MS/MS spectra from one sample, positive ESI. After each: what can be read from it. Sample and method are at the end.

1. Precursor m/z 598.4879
57.0341 21 C3H5O+
57.0705 47 C4H9+
71.0861 68 C5H11+
75.0446 13 C3H7O2+
87.0444 9 C4H7O2+
89.0601 100
101.0600 15 C5H9O2+
119.0703 8 C5H11O3+
133.0858 51
177.1119 13
-> [M+NH4]+ of C31H64O9; a weak lead is CCCCCCCCCCCCCCCOCCOCCOCCOCCOCCOCCOCCOCCO or something close to it. Estimated probability 0.50. Retention time: 6.0 min.

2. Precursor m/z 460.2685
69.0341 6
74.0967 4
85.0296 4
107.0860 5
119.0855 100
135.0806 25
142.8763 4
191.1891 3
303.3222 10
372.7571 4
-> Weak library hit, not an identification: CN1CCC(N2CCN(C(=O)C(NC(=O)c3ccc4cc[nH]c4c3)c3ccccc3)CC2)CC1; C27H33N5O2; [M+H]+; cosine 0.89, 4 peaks. Ranked ion formulas (unconfirmed): C26H38NO6+ (score 0.56, explains 56%). Assuming C26H38NO6+: fragments: 135.0806 C9H11O+, 119.0855 C9H11+, 107.0860 C8H11+, 74.0967 C4H12N+, 69.0341 C4H5O+. Retention time: 4.9 min.

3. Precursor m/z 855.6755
71.0860 100 C5H11+
73.0650 11 C4H9O+
74.0969 9
75.0445 9 C3H7O2+
87.0443 19 C4H7O2+
89.0601 80
133.0856 31
219.0447 21
219.0714 16
303.3215 10
-> Best ion formula, uncertain: C46H95O13+. Estimated probability 0.74. Retention time: 6.8 min.

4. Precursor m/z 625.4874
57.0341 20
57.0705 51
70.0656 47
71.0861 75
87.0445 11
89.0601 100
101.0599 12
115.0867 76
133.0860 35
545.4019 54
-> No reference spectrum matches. No formula scored well. By mass alone: 133.0860 C6H13O3+, 115.0867 C5H11N2O+, 101.0599 C5H9O2+, 89.0601 C4H9O2+, 87.0445 C4H7O2+, 71.0861 C5H11+, 70.0656 C4H8N+. Commonly read as 133.0860 (polyethylene glycol unit), 89.0601 (polyethylene glycol unit), 70.0656 (proline immonium), though other structures fit. Retention time: 6.0 min.

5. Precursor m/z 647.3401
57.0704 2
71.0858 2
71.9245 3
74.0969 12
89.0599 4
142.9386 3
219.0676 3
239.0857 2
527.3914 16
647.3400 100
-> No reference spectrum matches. No formula scored well. By mass alone: 89.0599 C4H9O2+, 74.0969 C4H12N+, 71.0858 C5H11+, 57.0704 C4H9+. Commonly read as 89.0599 (polyethylene glycol unit), though other structures fit. Retention time: 6.7 min.

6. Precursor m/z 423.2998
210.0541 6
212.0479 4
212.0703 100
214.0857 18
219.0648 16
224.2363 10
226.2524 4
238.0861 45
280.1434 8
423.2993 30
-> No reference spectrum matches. Ranked ion formulas (unconfirmed): C27H39N2O2+ (score 0.30, explains 36%). Retention time: 4.8 min.

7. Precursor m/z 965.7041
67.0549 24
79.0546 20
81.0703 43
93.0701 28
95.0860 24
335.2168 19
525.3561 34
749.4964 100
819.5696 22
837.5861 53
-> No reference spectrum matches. No formula scored well. By mass alone: 95.0860 C7H11+, 93.0701 C7H9+, 81.0703 C6H9+, 79.0546 C6H7+. Retention time: 6.4 min.

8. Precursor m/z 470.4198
57.0704 11 C4H9+
74.0969 100 C4H12N+
219.0787 18
270.9969 3
303.3134 5
310.2670 3
350.7834 4
363.4044 4
-> Best ion formula, uncertain: C28H56NO4+. Another ion of the same compound would help confirm this. Estimated probability 0.55. Retention time: 6.6 min.

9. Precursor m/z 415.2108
55.9670 3
119.0856 100 C9H11+
133.0646 12 C9H9O+
218.9260 19
275.2226 3
303.3422 4
335.0910 4
337.0976 19
-> Best ion formula, uncertain: C24H31O6+. Estimated probability 0.51. Retention time: 5.3 min.
Ranked candidates: Dimethyldibenzylidene sorbitol, Cc1ccc(C2OC3COC(c4ccc(C)c(C)c4)OC3C(C(O)CO)O2)cc1C as [M+H]+ 0.14; Schizandrin, COc1cc2c(c(OC)c1OC)-c1c(cc(OC)c(OC)c1OC)CC(C)(O)C(C)C2 as [M+H-H2O]+ 0.04; not listed 0.82

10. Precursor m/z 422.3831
57.0705 32 C4H9+
58.0739 6
71.0861 30 C5H11+
72.0895 6
85.1016 17 C6H13+
89.0601 100
90.0634 14
133.0859 33
134.0897 6
195.1224 20 C8H19O5+
-> [M+NH4]+ of C23H48O5; a weak lead is 2-[2-[2-(2-pentadecoxyethoxy)ethoxy]ethoxy]ethanol, CCCCCCCCCCCCCCCOCCOCCOCCOCCO or something close to it. Estimated probability 0.60. Retention time: 5.8 min.
Ranked candidates for C23H48O5 [M+NH4]+: 2-[2-[2-(2-pentadecoxyethoxy)ethoxy]ethoxy]ethanol, CCCCCCCCCCCCCCCOCCOCCOCCOCCO 0.60; not listed 0.40

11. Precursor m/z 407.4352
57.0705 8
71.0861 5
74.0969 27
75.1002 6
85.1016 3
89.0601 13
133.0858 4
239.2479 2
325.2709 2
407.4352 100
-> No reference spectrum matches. No formula scored well. By mass alone: 133.0858 C6H13O3+, 89.0601 C4H9O2+, 85.1016 C6H13+, 74.0969 C4H12N+, 71.0861 C5H11+. Commonly read as 133.0858 (polyethylene glycol unit), 89.0601 (polyethylene glycol unit), though other structures fit. Retention time: 5.7 min.

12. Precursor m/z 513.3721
69.0704 45 C5H9+
81.0703 100 C6H9+
95.0857 48 C7H11+
107.0858 13 C8H11+
109.1012 21 C8H13+
121.1014 15 C9H13+
187.0753 48 C12H11O2+
225.0912 29 C15H13O2+
227.1066 15 C15H15O2+
303.3260 13
-> [M+H]+ of C36H48O2; a weak lead is CC(C)=CCCC(C)=CCCC(C)=CCCC(C)=CCCC(C)=CCC1=C(C)C(=O)c2ccccc2C1=O or something close to it. Estimated probability 0.50. Retention time: 6.7 min.
Ranked candidates for C36H48O2 [M+H]+: CC(C)=CCCC(C)=CCCC(C)=CCCC(C)=CCCC(C)=CCC1=C(C)C(=O)c2ccccc2C1=O 0.43; not listed 0.57

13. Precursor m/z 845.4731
459.1951 82
461.2095 11
530.2318 66 C21H37N3NaO11+
601.2699 100 C25H38N8NaO8+
685.3887 12
703.3928 12
756.4244 15
774.4336 12
827.4608 46
845.4728 88 C39H66N8NaO11+ (precursor)
-> Best ion formula, uncertain: C39H66N8NaO11+. Estimated probability 0.56. Retention time: 5.6 min.
Ranked candidates for C39H66N8O11 [M+Na]+: CCC(C)CC1CCC(O)(C(C)(O)C(=O)NC2C(=O)N3NCCCC3C(=O)N3NCCCC3C(=O)NCC(=O)N(C)CC(=O)N(C)CC(=O)OC2C(C)C)OC1CC 0.18; not listed 0.82

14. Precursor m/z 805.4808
70.0657 22 C4H8N+
85.0764 54 C4H9N2+
139.1228 100 C8H15N2+
141.0656 19 C6H9N2O2+
161.0919 45 C6H13N2O3+
179.1177 15 C10H15N2O+
235.1689 22 C15H23O2+
364.2477 20
442.2401 51 C17H36N3O10+
448.3162 19
-> Likely formula C39H64N8O10 ([M+H]+, ion C39H65N8O10+). Estimated probability 0.75. Retention time: 5.6 min.

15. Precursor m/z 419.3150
57.0705 63 C4H9+
71.0861 100 C5H11+
85.1017 48 C6H13+
89.0600 15
149.0232 82 C8H5O3+
219.2350 35
371.8565 6
-> Likely formula C26H42O4 ([M+H]+, ion C26H43O4+). Estimated probability 0.96. Retention time: 4.9 min.
Ranked candidates for C26H42O4 [M+H]+: Diisononyl phthalate, CC(C)CCCCCCOC(=O)c1ccccc1C(=O)OCCCCCCC(C)C 0.30; Bis(3,5,5-trimethylhexyl) phthalate, CC(CCOC(=O)c1ccccc1C(=O)OCCC(C)CC(C)(C)C)CC(C)(C)C 0.05; bis(2,4-dimethylheptyl) benzene-1,2-dicarboxylate, CCCC(C)CC(C)COC(=O)c1ccccc1C(=O)OCC(C)CC(C)CCC 0.03; not listed 0.62

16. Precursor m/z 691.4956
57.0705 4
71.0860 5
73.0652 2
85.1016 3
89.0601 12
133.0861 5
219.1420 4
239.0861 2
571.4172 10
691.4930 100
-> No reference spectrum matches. No formula scored well. By mass alone: 133.0861 C6H13O3+, 89.0601 C4H9O2+, 85.1016 C6H13+, 73.0652 C4H9O+, 71.0860 C5H11+. Commonly read as 133.0861 (polyethylene glycol unit), 89.0601 (polyethylene glycol unit), though other structures fit. Retention time: 6.0 min.

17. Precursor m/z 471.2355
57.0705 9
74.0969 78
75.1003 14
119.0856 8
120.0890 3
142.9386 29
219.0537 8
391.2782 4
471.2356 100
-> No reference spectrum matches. No formula scored well. By mass alone: 119.0856 C9H11+, 74.0969 C4H12N+. Retention time: 5.6 min.

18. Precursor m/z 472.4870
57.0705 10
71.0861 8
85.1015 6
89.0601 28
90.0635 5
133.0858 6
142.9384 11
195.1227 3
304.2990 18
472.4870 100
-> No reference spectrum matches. No formula scored well. By mass alone: 133.0858 C6H13O3+, 89.0601 C4H9O2+, 85.1015 C6H13+, 71.0861 C5H11+. Commonly read as 133.0858 (polyethylene glycol unit), 89.0601 (polyethylene glycol unit), though other structures fit. Retention time: 5.9 min.

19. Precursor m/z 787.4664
58.0655 5
91.0546 15 C7H7+
184.0730 4
219.2068 13
240.2680 5
325.2274 4
325.2710 100 C18H38NaO3+
332.3307 48
360.3621 14
662.4860 4
-> Best ion formula, uncertain: C36H76NaO12S2+. Another ion of the same compound would help confirm this. Estimated probability 0.68. Retention time: 5.5 min.

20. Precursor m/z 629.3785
84.0445 23 C4H6NO+
126.0551 54 C6H8NO2+
138.0548 100 C7H8NO2+
144.0652 23 C6H10NO3+
168.0655 26 C8H10NO3+
186.0754 21 C8H12NO4+
204.0864 29 C8H14NO5+
219.0485 12
219.0738 21
303.3224 11
-> Best ion formula, uncertain: C35H53N2O8+. Estimated probability 0.79. Retention time: 5.2 min.

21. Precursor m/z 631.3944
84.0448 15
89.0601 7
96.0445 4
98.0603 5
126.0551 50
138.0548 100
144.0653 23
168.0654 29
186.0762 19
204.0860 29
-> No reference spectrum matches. No formula scored well. By mass alone: 168.0654 C8H10NO3+, 144.0653 C6H10NO3+, 138.0548 C7H8NO2+, 126.0551 C6H8NO2+, 98.0603 C5H8NO+, 89.0601 C4H9O2+, 84.0448 C4H6NO+. Retention time: 5.6 min.

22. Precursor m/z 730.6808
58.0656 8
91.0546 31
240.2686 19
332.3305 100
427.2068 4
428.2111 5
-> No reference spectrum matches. No formula scored well. By mass alone: 91.0546 C7H7+, 58.0656 C3H8N+. Commonly read as 91.0546 (benzyl or tropylium), though other structures fit. Retention time: 5.3 min.

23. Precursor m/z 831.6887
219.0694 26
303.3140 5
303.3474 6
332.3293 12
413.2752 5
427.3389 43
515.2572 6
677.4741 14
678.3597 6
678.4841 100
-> The ion is C46H96NaO10+. Another ion of the same compound would help confirm this. Some main peaks are unassigned, so the spectrum may be mixed. Retention time: 6.2 min.

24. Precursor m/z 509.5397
57.0705 20 C4H9+
71.0861 10 C5H11+
74.0970 66 C4H12N+
75.1002 11
85.1018 6 C6H13+
226.2534 6 C15H32N+
296.2945 55 C19H38NO+
324.3256 100 C21H42NO+ (C12H27N lost)
492.5125 6
509.5402 58 C33H69N2O+ (precursor)
-> Likely formula C33H68N2O ([M+H]+, ion C33H69N2O+). Estimated probability 0.75. Retention time: 5.9 min.

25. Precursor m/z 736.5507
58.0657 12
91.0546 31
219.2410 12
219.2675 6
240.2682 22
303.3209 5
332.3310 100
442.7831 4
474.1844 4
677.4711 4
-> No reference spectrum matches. Ranked ion formulas (unconfirmed): C46H74NO6+ (score 0.45, explains 51%). By mass alone: 91.0546 C7H7+. Commonly read as 91.0546 (benzyl or tropylium), though other structures fit. Retention time: 5.3 min.

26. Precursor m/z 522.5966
57.0705 19 C4H9+
58.0647 4 C3H8N+
71.0860 8 C5H11+
74.0969 59 C4H12N+
85.1015 5 C6H13+
270.3146 3
369.2968 68
522.5990 100 C36H76N+ (precursor)
-> The ion is C36H76N+. Estimated probability 1.00. Retention time: 6.3 min.

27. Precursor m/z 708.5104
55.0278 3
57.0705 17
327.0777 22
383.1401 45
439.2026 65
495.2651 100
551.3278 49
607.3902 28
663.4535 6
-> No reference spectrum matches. Ranked ion formulas (unconfirmed): C44H71NO4P+ (score 0.14, explains 84%). Retention time: 6.1 min.

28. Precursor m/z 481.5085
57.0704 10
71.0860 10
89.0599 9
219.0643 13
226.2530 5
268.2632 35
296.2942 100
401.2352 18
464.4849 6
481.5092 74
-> Likely formula C31H64N2O ([M+H]+, ion C31H65N2O+). Retention time: 5.8 min.

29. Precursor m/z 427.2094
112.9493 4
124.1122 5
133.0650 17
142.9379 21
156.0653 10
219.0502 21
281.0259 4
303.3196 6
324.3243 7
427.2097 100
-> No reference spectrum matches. No formula scored well. By mass alone: 156.0653 C7H10NO3+, 124.1122 C8H14N+. Retention time: 4.9 min.

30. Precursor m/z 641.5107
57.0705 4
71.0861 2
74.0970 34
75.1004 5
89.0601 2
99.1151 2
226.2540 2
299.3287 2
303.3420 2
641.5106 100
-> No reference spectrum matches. Ranked ion formulas (unconfirmed): C36H69N2O7+ (score 0.08, explains 48%). By mass alone: 89.0601 C4H9O2+, 74.0970 C4H12N+, 71.0861 C5H11+. Retention time: 6.5 min.

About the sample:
Source: Streptomyces sp.
Mass spectrometer: Q Exactive HF
Method: high mass range acquisition
Dataset: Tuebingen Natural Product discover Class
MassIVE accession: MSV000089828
